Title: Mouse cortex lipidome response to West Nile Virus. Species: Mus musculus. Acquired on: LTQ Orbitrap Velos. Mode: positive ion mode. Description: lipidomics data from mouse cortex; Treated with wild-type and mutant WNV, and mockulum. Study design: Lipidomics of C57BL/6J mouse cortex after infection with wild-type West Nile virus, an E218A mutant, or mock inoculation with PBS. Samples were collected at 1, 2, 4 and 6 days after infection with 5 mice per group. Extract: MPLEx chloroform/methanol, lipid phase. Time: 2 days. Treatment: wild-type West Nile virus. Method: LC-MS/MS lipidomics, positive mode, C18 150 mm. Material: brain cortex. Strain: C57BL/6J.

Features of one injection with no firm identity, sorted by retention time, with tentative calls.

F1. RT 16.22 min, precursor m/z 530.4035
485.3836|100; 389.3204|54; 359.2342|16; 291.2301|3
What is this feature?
Best ion formula, uncertain: C29H56NO7+. A better scan would help confirm this. (p = 0.76).
Peak formulas, by exact mass: 485.3836: C28H53O6+ (loss of CH3NO)

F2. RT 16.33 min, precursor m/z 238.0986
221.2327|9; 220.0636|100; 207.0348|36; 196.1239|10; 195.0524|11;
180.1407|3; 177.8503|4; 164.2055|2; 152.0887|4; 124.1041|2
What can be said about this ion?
Composition C13H17ClNO+; not identified further. A better scan would help confirm this. (p = 0.98).
Peak formulas, by exact mass: 220.0636: C13H13ClO+•

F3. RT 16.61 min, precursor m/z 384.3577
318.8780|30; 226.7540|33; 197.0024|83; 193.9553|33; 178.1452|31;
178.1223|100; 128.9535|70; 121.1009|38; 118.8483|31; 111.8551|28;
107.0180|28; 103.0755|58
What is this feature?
Best ion formula, uncertain: C22H46N3O2+. A better scan would help confirm this.

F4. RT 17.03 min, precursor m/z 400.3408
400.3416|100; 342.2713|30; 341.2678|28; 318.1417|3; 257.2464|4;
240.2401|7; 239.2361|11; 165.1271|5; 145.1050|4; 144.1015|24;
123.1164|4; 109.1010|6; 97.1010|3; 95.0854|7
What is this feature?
Composition C23H46NO4+; not identified further. Class: Fatty Acyls. (p = 1.00).
Peak formulas, by exact mass: 95.0854: C7H11+; 97.1010: C7H13+; 109.1010: C8H13+; 123.1164: C9H15+; 144.1015: C7H14NO2+; 165.1271: C11H17O+; 239.2361: C16H31O+ (loss of C7H15NO3); 257.2464: C16H33O2+ (loss of C7H13NO2); 341.2678: C20H37O4+ (loss of C3H9N); 400.3416: C23H46NO4+ (precursor)

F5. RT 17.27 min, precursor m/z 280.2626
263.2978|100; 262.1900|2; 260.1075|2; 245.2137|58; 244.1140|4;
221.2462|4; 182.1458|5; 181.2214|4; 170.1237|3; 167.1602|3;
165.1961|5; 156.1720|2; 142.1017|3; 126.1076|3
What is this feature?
Composition C18H34NO+; not identified further. A better scan would help confirm this. Much of the strong signal is not assigned to this ion.

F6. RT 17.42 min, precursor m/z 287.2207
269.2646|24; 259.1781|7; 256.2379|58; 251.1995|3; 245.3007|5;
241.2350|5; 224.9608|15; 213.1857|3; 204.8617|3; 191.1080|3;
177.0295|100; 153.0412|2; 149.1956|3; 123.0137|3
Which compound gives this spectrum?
Best ion formula, uncertain: C16H31O4+. Another ion of the same compound would help confirm this. Much of the strong signal is not assigned to this ion.

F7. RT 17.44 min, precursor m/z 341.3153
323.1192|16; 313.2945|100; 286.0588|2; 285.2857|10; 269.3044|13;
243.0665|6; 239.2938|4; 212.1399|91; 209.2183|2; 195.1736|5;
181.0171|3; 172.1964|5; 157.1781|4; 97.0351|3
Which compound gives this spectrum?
Composition C20H41N2O2+; not identified further. A better scan would help confirm this.

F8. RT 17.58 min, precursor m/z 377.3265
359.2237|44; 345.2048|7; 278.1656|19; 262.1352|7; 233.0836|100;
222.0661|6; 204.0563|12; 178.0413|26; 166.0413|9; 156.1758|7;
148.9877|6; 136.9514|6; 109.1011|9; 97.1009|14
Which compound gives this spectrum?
By mass alone: 109.1011 C8H13+, 97.1009 C7H13+. No formula scored well. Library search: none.

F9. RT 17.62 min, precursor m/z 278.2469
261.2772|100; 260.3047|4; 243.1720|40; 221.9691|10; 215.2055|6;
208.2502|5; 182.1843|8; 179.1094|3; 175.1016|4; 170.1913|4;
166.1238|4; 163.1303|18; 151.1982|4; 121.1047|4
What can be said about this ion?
Composition C18H32NO+; not identified further. A better scan would help confirm this. Much of the strong signal is not assigned to this ion.

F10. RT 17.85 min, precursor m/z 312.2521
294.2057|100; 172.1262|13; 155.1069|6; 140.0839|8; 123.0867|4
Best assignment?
Composition C18H34NO3+; not identified further. A better scan would help confirm this. Much of the strong signal is not assigned to this ion.

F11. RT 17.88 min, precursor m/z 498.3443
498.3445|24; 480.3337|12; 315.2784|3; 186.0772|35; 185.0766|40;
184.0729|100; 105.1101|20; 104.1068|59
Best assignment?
Best ion formula, uncertain: C24H51NO7P+. What was isolated is the M+2 isotope of that ion. (p = 0.86)

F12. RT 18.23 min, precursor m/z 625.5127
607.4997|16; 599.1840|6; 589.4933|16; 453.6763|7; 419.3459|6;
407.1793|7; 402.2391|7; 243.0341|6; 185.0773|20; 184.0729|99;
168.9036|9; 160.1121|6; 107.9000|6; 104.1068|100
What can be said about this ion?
Neutral losses: 2 H2O to 589.4933. By mass alone: 160.1121 C11H14N+, 104.1068 C5H14NO+. No formula scored well. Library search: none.

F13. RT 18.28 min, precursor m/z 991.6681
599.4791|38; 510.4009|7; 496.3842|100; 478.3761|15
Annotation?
Composition C48H101N2O14P2+; not identified further. A better scan would help confirm this. (p = 0.97).
Peak formulas, by exact mass: 510.4009: C26H56NO8+; 599.4791: C35H68O5P+

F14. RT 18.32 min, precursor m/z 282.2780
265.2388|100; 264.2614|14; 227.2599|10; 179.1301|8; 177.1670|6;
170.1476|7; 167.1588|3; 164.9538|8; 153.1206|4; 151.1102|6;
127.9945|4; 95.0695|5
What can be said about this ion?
Composition C18H36NO+; not identified further.

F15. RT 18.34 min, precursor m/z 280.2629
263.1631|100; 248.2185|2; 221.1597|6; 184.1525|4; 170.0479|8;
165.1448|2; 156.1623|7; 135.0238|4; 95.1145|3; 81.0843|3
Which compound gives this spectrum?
Composition C18H34NO+; not identified further. A better scan would help confirm this.
